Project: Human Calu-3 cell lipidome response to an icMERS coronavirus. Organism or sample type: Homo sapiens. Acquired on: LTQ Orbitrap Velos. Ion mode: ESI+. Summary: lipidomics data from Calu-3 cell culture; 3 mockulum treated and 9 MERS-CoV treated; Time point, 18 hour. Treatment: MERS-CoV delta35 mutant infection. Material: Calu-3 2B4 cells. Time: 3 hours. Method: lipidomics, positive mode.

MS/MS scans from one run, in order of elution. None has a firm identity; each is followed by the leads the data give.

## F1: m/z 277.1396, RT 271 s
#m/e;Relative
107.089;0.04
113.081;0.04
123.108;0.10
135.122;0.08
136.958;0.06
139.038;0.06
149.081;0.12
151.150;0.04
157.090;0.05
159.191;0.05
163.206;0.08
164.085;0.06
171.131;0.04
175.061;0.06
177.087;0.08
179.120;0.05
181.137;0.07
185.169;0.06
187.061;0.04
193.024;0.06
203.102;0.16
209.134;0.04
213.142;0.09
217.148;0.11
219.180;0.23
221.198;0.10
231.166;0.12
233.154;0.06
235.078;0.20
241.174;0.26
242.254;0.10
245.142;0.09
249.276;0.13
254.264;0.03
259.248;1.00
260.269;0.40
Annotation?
Tentative composition C14H22NaO4+. This scan alone may not settle the call. Much of the strong signal is not assigned to this ion.

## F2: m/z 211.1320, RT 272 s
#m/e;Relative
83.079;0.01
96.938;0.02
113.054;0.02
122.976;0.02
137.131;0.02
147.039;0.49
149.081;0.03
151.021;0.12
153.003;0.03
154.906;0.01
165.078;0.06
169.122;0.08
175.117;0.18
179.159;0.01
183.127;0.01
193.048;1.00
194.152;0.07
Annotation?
Composition C12H19O3+; not identified further. This scan alone may not settle the call. Much of the strong signal is not assigned to this ion.

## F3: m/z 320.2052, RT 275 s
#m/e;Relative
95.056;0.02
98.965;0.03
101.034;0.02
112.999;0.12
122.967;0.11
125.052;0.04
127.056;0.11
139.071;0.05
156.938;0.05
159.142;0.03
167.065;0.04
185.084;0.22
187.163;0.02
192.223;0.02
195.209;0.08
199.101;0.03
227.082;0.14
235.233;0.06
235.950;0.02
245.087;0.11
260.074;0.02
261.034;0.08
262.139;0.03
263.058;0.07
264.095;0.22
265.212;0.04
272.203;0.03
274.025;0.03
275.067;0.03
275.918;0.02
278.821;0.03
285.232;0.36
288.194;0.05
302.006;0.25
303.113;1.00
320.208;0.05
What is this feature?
Tentative composition C15H30NO6+. This scan alone may not settle the call. Much of the strong signal is not assigned to this ion.

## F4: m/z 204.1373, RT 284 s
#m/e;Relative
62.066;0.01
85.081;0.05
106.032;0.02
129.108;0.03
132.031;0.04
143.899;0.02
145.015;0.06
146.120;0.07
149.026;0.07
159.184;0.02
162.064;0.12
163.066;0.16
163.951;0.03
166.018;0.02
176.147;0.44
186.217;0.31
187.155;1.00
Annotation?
Tentative composition C13H18NO+. This scan alone may not settle the call. Much of the strong signal is not assigned to this ion.

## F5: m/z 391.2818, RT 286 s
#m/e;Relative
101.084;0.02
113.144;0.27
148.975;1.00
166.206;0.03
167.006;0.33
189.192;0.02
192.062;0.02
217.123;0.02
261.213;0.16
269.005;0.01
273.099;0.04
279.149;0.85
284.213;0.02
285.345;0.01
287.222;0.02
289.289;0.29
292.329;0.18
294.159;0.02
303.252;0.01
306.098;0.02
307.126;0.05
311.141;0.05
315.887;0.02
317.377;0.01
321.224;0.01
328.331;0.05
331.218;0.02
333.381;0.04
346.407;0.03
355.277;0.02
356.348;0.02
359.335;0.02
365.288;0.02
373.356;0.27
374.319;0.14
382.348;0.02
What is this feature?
Tentative composition C24H39O4+. Much of the strong signal is not assigned to this ion.

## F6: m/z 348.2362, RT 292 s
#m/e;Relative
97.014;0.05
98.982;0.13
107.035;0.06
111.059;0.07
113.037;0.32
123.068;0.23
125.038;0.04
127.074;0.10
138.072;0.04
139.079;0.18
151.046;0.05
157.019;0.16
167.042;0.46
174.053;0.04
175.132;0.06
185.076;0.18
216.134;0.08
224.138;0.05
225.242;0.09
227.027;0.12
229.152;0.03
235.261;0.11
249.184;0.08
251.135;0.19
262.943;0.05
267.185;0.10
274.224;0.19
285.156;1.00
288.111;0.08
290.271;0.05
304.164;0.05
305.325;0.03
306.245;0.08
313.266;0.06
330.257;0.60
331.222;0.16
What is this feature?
Composition C17H34NO6+; not identified further. This scan alone may not settle the call.

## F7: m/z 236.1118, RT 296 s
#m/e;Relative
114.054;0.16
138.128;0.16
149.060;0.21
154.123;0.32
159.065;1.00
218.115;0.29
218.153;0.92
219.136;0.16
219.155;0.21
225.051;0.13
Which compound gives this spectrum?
Tentative composition C9H18NO6+. This scan alone may not settle the call.

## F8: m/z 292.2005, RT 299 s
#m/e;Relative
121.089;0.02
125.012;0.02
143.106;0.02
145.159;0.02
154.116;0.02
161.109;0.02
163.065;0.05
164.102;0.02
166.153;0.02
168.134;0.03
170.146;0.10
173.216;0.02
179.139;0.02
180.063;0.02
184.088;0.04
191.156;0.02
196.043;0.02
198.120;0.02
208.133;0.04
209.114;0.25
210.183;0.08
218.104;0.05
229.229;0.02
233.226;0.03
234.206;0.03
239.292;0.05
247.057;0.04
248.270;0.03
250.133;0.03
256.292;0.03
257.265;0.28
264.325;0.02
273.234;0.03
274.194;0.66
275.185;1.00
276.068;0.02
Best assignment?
Composition C16H26N3O2+; not identified further. This scan alone may not settle the call. Much of the strong signal is not assigned to this ion.

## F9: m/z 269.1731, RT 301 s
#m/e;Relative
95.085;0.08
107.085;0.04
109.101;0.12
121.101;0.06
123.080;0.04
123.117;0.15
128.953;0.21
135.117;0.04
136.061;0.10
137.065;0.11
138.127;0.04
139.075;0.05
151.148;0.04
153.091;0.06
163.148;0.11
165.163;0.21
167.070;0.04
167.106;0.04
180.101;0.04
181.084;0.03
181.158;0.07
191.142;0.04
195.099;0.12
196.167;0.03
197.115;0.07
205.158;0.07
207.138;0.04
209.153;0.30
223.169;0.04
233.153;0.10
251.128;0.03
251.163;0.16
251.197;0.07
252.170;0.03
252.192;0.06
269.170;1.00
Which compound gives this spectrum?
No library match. No confident formula. Losses from the precursor: H2O to 251.163, 2 H2O to 233.153, C2H4O2 to 209.153, C6H10O4 to 123.117. Small ions: 165.163 C12H21+, 163.148 C12H19+, 153.091 C9H13O2+, 151.148 C11H19+, 138.127 C9H16N+, 136.061 C5H6N5+, 135.117 C10H15+, 123.117 C9H15+, 123.080 C8H11O+, 121.101 C9H13+, 109.101 C8H13+, 107.085 C8H11+, 95.085 C7H11+. Commonly read as 136.061 (protonated adenine), though other structures fit.

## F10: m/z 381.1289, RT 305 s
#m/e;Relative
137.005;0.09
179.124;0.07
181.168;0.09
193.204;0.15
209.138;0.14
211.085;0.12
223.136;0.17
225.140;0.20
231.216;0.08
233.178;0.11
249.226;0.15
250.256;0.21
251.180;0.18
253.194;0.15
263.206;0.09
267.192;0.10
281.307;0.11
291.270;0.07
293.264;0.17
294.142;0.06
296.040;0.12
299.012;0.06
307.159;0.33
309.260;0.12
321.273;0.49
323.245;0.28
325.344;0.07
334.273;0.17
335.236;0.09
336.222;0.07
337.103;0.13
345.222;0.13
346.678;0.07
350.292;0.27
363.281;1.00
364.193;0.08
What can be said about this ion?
Tentative composition C20H22NaO6+.

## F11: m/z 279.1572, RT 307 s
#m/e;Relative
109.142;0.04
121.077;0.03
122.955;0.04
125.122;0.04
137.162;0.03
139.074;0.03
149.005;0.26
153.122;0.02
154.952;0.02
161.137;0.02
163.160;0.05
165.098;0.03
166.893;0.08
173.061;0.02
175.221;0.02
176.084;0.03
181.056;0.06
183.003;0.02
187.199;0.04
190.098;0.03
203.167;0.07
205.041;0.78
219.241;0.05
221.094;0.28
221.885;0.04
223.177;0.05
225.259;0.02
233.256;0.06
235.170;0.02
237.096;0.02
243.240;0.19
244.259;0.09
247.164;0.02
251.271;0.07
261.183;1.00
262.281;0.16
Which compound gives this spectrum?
Composition C16H23O4+; not identified further. This scan alone may not settle the call. Much of the strong signal is not assigned to this ion.

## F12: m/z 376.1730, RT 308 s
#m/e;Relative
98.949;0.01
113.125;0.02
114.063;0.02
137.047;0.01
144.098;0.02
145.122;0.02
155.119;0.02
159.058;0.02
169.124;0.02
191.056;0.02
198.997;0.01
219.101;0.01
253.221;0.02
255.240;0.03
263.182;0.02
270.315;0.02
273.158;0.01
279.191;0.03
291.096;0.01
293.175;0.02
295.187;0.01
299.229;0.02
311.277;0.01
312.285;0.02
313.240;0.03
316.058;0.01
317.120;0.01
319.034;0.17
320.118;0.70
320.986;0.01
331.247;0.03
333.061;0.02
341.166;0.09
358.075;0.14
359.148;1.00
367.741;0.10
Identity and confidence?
Tentative composition C20H26NO6+. Much of the strong signal is not assigned to this ion.

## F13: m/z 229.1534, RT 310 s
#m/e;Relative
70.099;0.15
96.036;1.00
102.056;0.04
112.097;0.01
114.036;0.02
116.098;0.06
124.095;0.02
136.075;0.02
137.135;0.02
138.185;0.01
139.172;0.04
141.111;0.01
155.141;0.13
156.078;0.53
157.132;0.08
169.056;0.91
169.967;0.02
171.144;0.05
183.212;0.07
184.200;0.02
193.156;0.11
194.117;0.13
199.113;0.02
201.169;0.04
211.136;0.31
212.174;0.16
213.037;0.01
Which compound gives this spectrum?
Tentative composition C11H21N2O3+. This scan alone may not settle the call. Much of the strong signal is not assigned to this ion.

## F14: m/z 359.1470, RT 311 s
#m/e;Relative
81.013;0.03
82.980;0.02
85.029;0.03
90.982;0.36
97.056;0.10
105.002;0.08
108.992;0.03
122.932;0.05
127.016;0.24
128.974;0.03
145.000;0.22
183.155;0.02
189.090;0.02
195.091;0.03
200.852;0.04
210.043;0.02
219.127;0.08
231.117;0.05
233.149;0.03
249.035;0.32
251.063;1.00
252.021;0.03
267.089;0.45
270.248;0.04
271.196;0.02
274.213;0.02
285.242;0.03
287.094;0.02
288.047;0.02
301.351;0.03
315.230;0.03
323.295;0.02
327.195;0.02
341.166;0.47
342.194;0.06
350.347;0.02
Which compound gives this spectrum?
Composition C20H23O6+; not identified further. This scan alone may not settle the call. Much of the strong signal is not assigned to this ion.

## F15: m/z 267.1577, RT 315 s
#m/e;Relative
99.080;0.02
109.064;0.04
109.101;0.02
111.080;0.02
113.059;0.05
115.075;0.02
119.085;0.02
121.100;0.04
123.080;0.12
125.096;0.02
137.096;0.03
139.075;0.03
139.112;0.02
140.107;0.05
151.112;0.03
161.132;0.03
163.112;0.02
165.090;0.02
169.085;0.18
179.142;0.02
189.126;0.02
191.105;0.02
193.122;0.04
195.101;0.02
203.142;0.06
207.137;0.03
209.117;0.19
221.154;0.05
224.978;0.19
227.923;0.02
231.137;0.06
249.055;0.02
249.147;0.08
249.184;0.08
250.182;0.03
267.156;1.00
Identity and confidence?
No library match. No confident formula. Losses from the precursor: 2 H2O to 231.137, CH2O2 to 221.154, CH2O2 + H2O to 203.142, C6H10O4 to 121.100. Small ions: 163.112 C11H15O+, 161.132 C12H17+, 151.112 C10H15O+, 139.112 C9H15O+, 137.096 C9H13O+, 125.096 C8H13O+, 123.080 C8H11O+, 121.100 C9H13+, 119.085 C9H11+, 115.075 C6H11O2+, 113.059 C6H9O2+, 111.080 C7H11O+, 109.101 C8H13+, 109.064 C7H9O+, 99.080 C6H11O+.
